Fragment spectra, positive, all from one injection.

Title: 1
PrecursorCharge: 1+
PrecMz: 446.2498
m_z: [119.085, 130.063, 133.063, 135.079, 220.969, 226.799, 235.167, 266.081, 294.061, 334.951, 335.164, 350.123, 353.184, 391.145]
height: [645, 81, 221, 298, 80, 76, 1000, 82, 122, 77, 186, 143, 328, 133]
Ion C25H36NO6+, likely [M+NH4]+ of C25H32O6; structure open. This scan alone may not settle the call. Estimated probability 0.71. RT 710 s.
Annotated peaks: 235.167 C15H23O2+; 135.079 C9H11O+; 133.063 C9H9O+; 119.085 C9H11+

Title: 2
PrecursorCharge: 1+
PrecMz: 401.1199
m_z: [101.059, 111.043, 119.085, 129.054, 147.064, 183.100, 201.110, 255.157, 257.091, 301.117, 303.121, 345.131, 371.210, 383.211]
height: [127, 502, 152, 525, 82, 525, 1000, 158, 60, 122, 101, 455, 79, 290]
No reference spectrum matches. No formula scored well. Small ions: 129.054 C6H9O3+, 119.085 C9H11+, 111.043 C6H7O2+, 101.059 C5H9O2+. RT 810 s.

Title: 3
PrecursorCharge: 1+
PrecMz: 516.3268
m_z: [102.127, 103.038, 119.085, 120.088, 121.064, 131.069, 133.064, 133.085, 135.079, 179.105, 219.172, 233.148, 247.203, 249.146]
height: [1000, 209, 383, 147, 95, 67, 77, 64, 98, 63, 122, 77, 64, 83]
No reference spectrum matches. No formula scored well. Small ions: 135.079 C9H11O+, 133.085 C6H13O3+, 131.069 C6H11O3+, 121.064 C8H9O+, 119.085 C9H11+, 103.038 C4H7O3+, 102.127 C6H16N+. RT 709 s.

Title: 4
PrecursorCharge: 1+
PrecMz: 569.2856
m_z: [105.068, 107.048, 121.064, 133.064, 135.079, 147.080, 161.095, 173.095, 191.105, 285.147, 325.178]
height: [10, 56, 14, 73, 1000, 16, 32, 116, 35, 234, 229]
Tentatively CC(C)(c1ccc(O)cc1)c1ccc(OCC(O)COc2ccc(C(C)(C)c3ccc(OCC4CO4)cc3)cc2)cc1 or a related isomer (C36H40O6, [M+H]+). Class: Benzene and substituted derivatives. Estimated probability 0.51. RT 764 s.
Annotated peaks: 325.178 C21H25O3+; 285.147 C18H21O3+; 173.095 C12H13O+; 135.079 C9H11O+; 133.064 C9H9O+; 107.048 C7H7O+
Structure candidates for C36H40O6 [M+H]+, most likely first: CC1(C)c2ccc(cc2)OCC(O)COc2ccc(cc2)C(C)(C)c2ccc(cc2)OCC(O)COc2ccc1cc2 0.30; CC(C)(c1ccc(O)cc1)c1ccc(OCC(O)COc2ccc(C(C)(C)c3ccc(OCC4CO4)cc3)cc2)cc1 0.25; not listed 0.45

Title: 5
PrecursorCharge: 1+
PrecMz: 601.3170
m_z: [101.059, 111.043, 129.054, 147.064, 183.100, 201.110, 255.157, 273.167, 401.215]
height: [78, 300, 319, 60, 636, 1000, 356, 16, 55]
[M+H]+ of C30H48O12; probably (AA-BD)3 cyclic, O=C1CCCCC(=O)OCCCCOC(=O)CCCCC(=O)OCCCCOC(=O)CCCCC(=O)OCCCCO1 or a near isomer. Class: Carboxylic acids and derivatives. Estimated probability 0.76. RT 696 s.
Annotated peaks: 401.215 C20H33O8+; 255.157 C14H23O4+; 201.110 C10H17O4+; 183.100 C10H15O3+; 147.064 C6H11O4+; 129.054 C6H9O3+; 111.043 C6H7O2+; 101.059 C5H9O2+
Structure candidates for C30H48O12 [M+H]+, most likely first: (AA-BD)3 cyclic, O=C1CCCCC(=O)OCCCCOC(=O)CCCCC(=O)OCCCCOC(=O)CCCCC(=O)OCCCCO1 0.40; not listed 0.60

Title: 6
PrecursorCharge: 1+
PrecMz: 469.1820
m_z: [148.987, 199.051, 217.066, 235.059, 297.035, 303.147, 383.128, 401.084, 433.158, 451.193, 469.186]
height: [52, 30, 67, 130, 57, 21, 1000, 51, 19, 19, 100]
Tentative composition C26H29O8+. This ion alone may not settle the call. RT 760 s.

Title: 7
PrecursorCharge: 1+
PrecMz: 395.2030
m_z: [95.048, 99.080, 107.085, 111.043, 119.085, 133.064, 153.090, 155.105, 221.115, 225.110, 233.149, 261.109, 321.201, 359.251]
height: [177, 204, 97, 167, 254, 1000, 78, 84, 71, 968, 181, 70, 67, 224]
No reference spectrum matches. Candidate ion formulas, none certain: C21H31O7+ (79% of fragment height). Top candidate: [M+H]+ of C21H30O7. Under C21H31O7+: fragment formulas: 261.109 C15H17O4+, 225.110 C12H17O4+, 221.115 C13H17O3+, 155.105 C9H15O2+, 153.090 C9H13O2+, 133.064 C9H9O+, 119.085 C9H11+, 111.043 C6H7O2+, 107.085 C8H11+, 99.080 C6H11O+, 95.048 C6H7O+. RT 732 s.

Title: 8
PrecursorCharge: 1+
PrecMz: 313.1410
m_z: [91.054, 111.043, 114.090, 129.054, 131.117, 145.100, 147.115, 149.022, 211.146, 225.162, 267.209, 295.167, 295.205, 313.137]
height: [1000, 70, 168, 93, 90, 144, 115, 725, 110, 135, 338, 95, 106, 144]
Ion C19H21O4+, likely [M+H]+ of C19H20O4; structure open. Class: Benzene and substituted derivatives. Estimated probability 0.79. RT 807 s.
Annotated peaks: 225.162 C17H21+; 211.146 C16H19+; 149.022 C8H5O3+; 147.115 C11H15+; 145.100 C11H13+; 129.054 C6H9O3+; 111.043 C6H7O2+; 91.054 C7H7+
Structure candidates for C19H20O4 [M+H]+, most likely first: Benzyl butyl phthalate, CCCCOC(=O)c1ccccc1C(=O)OCc1ccccc1 0.18; 2-(1-phenylpentoxycarbonyl)benzoic acid, CCCCC(OC(=O)c1ccccc1C(=O)O)c1ccccc1 0.04; not listed 0.78

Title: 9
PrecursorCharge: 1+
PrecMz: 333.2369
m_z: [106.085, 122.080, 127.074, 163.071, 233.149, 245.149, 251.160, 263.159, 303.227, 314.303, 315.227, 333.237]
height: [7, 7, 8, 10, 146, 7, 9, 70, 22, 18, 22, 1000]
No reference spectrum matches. Candidate ion formulas, none certain: C19H34NaO3+ (81% of fragment height). Mass differences fit H2O to 315.227, CH2O to 303.227. Small ions: 127.074 C7H11O2+. RT 806 s.

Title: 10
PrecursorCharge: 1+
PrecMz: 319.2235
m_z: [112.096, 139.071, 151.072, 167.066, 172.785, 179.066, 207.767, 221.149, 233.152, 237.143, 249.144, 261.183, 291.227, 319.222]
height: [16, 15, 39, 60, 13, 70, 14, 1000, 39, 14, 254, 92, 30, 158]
Tentative composition C20H31O3+. This scan alone may not settle the call. Much of the strong signal is not assigned to this ion. RT 744 s.

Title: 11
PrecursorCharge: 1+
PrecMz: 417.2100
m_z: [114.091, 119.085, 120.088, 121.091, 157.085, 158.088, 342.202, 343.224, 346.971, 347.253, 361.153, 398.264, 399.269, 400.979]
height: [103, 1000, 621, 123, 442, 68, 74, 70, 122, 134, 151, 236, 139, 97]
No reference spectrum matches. Candidate ion formulas, none certain: C21H29N4O5+ (49% of fragment height). Small ions: 157.085 C8H13O3+, 119.085 C9H11+, 114.091 C6H12NO+. RT 799 s.

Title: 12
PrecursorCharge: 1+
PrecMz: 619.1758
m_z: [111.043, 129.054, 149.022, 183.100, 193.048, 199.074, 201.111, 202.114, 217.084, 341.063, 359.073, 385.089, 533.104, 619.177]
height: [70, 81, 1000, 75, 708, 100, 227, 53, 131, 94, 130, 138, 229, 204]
Tentative composition C33H31O12+. This ion alone may not settle the call. Estimated probability 0.57. RT 770 s.
Annotated peaks: 619.177 C33H31O12+ precursor; 533.104 C28H21O11+; 385.089 C20H17O8+; 359.073 C18H15O8+; 341.063 C18H13O7+; 217.084 C13H13O3+; 201.111 C10H17O4+; 199.074 C13H11O2+; 193.048 C10H9O4+; 183.100 C10H15O3+; 149.022 C8H5O3+; 129.054 C6H9O3+; 111.043 C6H7O2+

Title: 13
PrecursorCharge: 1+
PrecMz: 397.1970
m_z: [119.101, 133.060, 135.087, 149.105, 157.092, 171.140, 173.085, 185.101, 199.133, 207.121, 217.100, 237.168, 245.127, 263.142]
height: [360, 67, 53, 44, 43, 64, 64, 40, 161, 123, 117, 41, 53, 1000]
Tentative composition C24H29O5+. RT 841 s.

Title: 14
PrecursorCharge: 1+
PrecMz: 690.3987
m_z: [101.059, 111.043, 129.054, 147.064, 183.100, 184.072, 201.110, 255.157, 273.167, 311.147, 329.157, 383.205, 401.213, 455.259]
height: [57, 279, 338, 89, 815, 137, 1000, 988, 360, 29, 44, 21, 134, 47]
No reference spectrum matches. Candidate ion formulas, none certain: C34H60NO13+ (95% of fragment height). Small ions: 129.054 C6H9O3+, 111.043 C6H7O2+, 101.059 C5H9O2+. RT 698 s.

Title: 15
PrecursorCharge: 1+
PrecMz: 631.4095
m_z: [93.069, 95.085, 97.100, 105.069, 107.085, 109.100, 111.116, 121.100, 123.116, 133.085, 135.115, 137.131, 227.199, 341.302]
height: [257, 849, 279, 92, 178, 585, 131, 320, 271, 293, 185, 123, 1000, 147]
Tentative composition C36H59N2O5S+. Estimated probability 0.58. RT 734 s.
Annotated peaks: 341.302 C21H41O3+; 227.199 C14H27O2+; 137.131 C10H17+; 135.115 C10H15+; 123.116 C9H15+; 121.100 C9H13+; 111.116 C8H15+; 109.100 C8H13+; 107.085 C8H11+; 105.069 C8H9+; 97.100 C7H13+; 95.085 C7H11+; 93.069 C7H9+
Structure candidates for C36H58N2O5S [M+H]+, most likely first: CCC1C(O)C2C3CCC(C(C)CCNC(=O)NS(=O)(=O)c4ccc(C(C)(C)C)cc4)C3(C)CCC2C2(C)CCC(O)CC12 0.21; CCC1CC2C3CCC(C(C)CCNC(=O)NS(=O)(=O)c4ccc(C(C)(C)CO)cc4)C3(C)CCC2C2(C)CCC(O)CC12 0.03; not listed 0.76

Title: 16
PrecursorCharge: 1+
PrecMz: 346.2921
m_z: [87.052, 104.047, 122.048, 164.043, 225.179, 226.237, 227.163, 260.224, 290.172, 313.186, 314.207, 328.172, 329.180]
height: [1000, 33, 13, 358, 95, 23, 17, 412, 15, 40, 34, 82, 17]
Ion formula C19H40NO4+; adduct and structure open. This scan alone may not settle the call. RT 796 s.

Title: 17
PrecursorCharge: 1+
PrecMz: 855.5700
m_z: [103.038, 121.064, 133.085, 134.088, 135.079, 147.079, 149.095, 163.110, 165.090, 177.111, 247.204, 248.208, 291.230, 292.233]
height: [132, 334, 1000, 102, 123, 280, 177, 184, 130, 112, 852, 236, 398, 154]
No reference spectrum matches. No formula scored well. Small ions: 165.090 C10H13O2+, 163.110 C11H15O+, 149.095 C10H13O+, 135.079 C9H11O+, 133.085 C6H13O3+, 121.064 C8H9O+, 103.038 C4H7O3+. RT 839 s.

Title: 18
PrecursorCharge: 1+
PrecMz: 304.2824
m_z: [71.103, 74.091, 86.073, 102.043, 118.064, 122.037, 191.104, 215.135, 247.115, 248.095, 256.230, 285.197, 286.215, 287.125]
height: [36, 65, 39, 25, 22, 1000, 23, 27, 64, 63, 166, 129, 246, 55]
Ion formula C17H38NO3+; adduct and structure open. This scan alone may not settle the call. RT 766 s.

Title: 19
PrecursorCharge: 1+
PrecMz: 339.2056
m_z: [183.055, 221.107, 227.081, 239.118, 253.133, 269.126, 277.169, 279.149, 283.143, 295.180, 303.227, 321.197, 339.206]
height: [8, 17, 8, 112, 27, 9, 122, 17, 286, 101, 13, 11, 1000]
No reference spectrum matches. Candidate ion formulas, none certain: C20H32ClO2+ (87% of fragment height). Mass differences fit C4H8 to 283.143. RT 811 s.

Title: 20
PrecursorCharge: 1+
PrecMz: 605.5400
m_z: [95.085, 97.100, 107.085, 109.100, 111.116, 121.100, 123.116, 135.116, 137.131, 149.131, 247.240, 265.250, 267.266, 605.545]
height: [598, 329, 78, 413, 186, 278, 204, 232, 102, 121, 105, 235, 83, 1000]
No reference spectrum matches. Candidate ion formulas, none certain: C34H73N2O6+ (100% of fragment height). Small ions: 149.131 C11H17+, 137.131 C10H17+, 135.116 C10H15+, 123.116 C9H15+, 121.100 C9H13+, 111.116 C8H15+, 109.100 C8H13+, 107.085 C8H11+, 97.100 C7H13+, 95.085 C7H11+. RT 804 s.

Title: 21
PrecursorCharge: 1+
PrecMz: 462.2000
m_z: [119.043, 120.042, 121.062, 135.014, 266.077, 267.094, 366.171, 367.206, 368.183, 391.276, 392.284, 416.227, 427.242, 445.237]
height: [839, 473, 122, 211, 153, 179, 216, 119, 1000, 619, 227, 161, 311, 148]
Tentative composition C26H28N3O5+. This scan alone may not settle the call. RT 776 s.

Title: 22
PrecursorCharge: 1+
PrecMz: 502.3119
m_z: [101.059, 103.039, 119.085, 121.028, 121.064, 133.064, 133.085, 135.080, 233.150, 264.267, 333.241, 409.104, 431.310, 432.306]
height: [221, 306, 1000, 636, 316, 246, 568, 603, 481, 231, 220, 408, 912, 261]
Tentative composition C29H44NO6+. Estimated probability 0.79. RT 783 s.
Annotated peaks: 432.306 C26H42NO4+; 333.241 C24H31N+•; 264.267 C18H34N+; 135.080 C9H11O+; 133.064 C9H9O+; 121.064 C8H9O+; 121.028 C7H5O2+; 119.085 C9H11+; 103.039 C4H7O3+; 101.059 C5H9O2+

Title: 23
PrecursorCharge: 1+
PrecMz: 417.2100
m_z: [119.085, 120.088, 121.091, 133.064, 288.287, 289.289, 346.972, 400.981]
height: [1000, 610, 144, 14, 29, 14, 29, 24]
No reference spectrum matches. Candidate ion formulas, none certain: C21H29N4O5+ (66% of fragment height). Small ions: 119.085 C9H11+. RT 732 s.

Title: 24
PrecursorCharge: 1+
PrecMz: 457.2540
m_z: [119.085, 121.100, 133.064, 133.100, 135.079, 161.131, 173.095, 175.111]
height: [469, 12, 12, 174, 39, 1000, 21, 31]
Tentative composition C27H37O6+. This scan alone may not settle the call. Estimated probability 0.69. RT 784 s.
Annotated peaks: 161.131 C12H17+; 133.100 C10H13+; 119.085 C9H11+

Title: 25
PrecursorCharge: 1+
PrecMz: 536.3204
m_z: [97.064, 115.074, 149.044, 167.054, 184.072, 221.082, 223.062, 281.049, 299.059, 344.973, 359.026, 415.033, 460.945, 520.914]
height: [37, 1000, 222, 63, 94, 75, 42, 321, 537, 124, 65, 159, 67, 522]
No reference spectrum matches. No formula scored well. Small ions: 149.044 C5H9O5+, 115.074 C6H11O2+. RT 711 s.

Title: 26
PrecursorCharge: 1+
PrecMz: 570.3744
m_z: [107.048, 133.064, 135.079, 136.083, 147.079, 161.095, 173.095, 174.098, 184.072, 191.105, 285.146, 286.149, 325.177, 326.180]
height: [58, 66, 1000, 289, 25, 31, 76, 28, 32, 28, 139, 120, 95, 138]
Tentative composition C34H52NO6+. This ion alone may not settle the call. Estimated probability 0.57. RT 761 s.
Annotated peaks: 325.177 C21H25O3+; 285.146 C18H21O3+; 173.095 C12H13O+; 135.079 C9H11O+; 133.064 C9H9O+; 107.048 C7H7O+

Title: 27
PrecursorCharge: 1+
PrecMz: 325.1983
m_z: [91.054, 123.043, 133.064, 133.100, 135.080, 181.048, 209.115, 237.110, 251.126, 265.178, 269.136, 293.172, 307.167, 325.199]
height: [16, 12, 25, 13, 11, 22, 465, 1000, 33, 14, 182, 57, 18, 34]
Tentative composition C18H29O5+. This scan alone may not settle the call. Estimated probability 0.81. RT 708 s.
Annotated peaks: 325.199 C18H29O5+ precursor; 293.172 C17H25O4+; 269.136 C14H21O5+; 237.110 C13H17O4+; 209.115 C12H17O3+

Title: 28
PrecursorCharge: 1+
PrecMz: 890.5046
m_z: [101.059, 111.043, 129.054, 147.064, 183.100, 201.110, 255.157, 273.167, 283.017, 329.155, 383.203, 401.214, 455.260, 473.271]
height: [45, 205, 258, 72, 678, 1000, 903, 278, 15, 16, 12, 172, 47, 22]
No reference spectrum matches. No formula scored well. Small ions: 147.064 C6H11O4+, 129.054 C6H9O3+, 111.043 C6H7O2+. RT 757 s.

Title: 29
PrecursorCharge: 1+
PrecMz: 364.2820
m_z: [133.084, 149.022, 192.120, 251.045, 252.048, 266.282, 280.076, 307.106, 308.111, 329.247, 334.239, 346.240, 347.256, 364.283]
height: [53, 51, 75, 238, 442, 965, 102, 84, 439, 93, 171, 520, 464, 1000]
Tentative composition C22H38NO3+. RT 768 s.

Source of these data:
Organism: Homo sapiens
Acquired on: LTQ Orbitrap Velos
Preparation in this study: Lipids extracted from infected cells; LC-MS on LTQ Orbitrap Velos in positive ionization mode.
Strain: 2B4
Dose: MOI 5
Method: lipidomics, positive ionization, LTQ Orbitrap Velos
Treatment: icSARS-CoV infection
Material: cells
Time: 36 h post-infection
Data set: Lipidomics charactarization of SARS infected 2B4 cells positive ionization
Tags: proteomics
